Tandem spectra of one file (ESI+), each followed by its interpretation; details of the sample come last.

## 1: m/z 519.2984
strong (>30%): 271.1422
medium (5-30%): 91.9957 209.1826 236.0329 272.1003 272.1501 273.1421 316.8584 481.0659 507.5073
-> [2M+Na]+ of C14H20N2O2; best candidate, uncertain: pindolol, CC(C)NCC(O)COc1cccc2[nH]ccc12. This ion alone may not settle the call. Retention time: 3.0 min.
Peak formulas, by exact mass: m/z 91.9957 CH2NO4+; m/z 273.1421 C15H22NaO3+

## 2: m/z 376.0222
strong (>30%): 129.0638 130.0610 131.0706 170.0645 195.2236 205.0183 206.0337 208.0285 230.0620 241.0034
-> Ion formula probably C12H17Cl2FNO5S+. This ion alone may not settle the call. Retention time: 3.5 min.
Peak formulas, by exact mass: m/z 131.0706 C6H11O3+

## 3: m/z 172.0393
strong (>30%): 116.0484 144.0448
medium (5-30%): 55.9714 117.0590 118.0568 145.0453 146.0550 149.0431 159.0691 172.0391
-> Ion formula probably C10H6NO2+. The call may need more than this one scan. Retention time: 4.0 min.
Peak formulas, by exact mass: m/z 116.0484 C8H6N+ (loss of C2O2); m/z 144.0448 C9H6NO+ (loss of CO); m/z 172.0391 C10H6NO2+ (precursor)

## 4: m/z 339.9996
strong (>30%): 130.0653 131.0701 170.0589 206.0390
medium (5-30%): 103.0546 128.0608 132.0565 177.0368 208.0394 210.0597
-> [M+H-H2O]+ of C12H14Cl2FNO4S; best candidate, uncertain: Florfenicol, CS(=O)(=O)c1ccc(C(O)C(CF)NC(=O)C(Cl)Cl)cc1. Retention time: 3.6 min.
Ranked candidates: Florfenicol, CS(=O)(=O)c1ccc(C(O)C(CF)NC(=O)C(Cl)Cl)cc1 as [M+H-H2O]+ (62%); CS(=O)(=O)c1ccc(C=C(CF)NC(=O)C(Cl)Cl)cc1 as [M+H]+ (in silico) (3%); not listed (35%)
Peak formulas, by exact mass: m/z 131.0701 C6H11O3+; m/z 132.0565 C6H11ClN+; m/z 208.0394 C10H7FNO3+ (loss of C2H6Cl2S)

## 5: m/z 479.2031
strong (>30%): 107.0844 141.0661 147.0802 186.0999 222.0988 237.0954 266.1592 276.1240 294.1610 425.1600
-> Ion formula probably C26H33ClFO5+. Retention time: 5.9 min.
Peak formulas, by exact mass: m/z 107.0844 C8H11+

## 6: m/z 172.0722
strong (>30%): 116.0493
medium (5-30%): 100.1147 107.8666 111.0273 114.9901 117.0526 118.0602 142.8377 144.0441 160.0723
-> Ion formula probably C9H11NNaO+. This ion alone may not settle the call. Retention time: 3.9 min.

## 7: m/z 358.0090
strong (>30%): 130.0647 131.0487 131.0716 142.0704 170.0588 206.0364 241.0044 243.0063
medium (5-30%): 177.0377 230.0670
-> [M+H]+ of C12H14Cl2FNO4S, probably Florfenicol, CS(=O)(=O)c1ccc(C(O)C(CF)NC(=O)C(Cl)Cl)cc1. Class: Benzene and substituted derivatives. Retention time: 3.5 min.
Ranked candidates for C12H14Cl2FNO4S [M+H]+: Florfenicol, CS(=O)(=O)c1ccc(C(O)C(CF)NC(=O)C(Cl)Cl)cc1 (79%); not listed (21%)
Peak formulas, by exact mass: m/z 131.0716 C6H11O3+; m/z 206.0364 C8H10ClFNO2+ (loss of C4H5ClO2S)

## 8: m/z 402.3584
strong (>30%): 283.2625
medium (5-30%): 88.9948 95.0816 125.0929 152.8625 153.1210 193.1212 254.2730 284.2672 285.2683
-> Ion formula probably C23H48NO4+. Some main peaks are unassigned, so the spectrum may be mixed. Retention time: 5.7 min.

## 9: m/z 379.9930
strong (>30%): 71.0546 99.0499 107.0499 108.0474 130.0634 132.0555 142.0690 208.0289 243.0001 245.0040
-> [M+Na]+ of C12H14Cl2FNO4S, probably Florfenicol, CS(=O)(=O)c1ccc(C(O)C(CF)NC(=O)C(Cl)Cl)cc1. This ion alone may not settle the call. Retention time: 3.6 min.
Peak formulas, by exact mass: m/z 108.0474 C3H10NOS+; m/z 132.0555 C6H11ClN+; m/z 142.0690 C7H12NS+

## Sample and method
Instrument: maXis
This injection: run type: standard; extract: methanol; dose: 10 µM
Data set: NIH Pharmacologically Active Library
